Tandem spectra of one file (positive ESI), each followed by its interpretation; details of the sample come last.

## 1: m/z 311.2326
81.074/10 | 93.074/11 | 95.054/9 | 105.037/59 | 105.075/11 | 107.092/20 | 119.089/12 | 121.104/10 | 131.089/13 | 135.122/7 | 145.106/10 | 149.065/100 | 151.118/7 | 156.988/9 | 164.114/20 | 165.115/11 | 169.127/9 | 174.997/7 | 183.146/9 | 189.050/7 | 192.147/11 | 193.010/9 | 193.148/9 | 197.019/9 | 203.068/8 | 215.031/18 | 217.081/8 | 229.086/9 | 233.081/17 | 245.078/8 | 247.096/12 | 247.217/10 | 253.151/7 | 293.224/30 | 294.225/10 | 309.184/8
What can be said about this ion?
Neutral losses: H2O to 293.224, CH2O2 + H2O to 247.217. Eluted at 377 s.

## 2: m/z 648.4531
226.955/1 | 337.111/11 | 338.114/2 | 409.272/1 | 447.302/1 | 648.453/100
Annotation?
Formula candidates: C34H68NO6P2+ 0.15. Eluted at 659 s.

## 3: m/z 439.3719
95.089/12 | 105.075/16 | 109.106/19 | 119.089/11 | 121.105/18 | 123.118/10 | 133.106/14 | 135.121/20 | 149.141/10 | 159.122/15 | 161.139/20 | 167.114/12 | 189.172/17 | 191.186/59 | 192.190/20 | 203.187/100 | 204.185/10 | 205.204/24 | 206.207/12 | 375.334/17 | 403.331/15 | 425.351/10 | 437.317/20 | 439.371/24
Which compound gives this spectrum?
Small ions: 149.141 C5H17N4O+, 123.118 C9H15+. Eluted at 470 s.

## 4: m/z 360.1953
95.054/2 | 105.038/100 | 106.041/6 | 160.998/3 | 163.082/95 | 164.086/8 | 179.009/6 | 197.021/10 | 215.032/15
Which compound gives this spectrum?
Formula candidates: C16H30N3O4S+ 0.09. Eluted at 402 s.

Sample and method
Sample origin: Homo sapiens
Instrument: impact
Sample: method: C18 RP-UHPLC, positive mode, Bruker Maxis Impact; material: Urine
Title: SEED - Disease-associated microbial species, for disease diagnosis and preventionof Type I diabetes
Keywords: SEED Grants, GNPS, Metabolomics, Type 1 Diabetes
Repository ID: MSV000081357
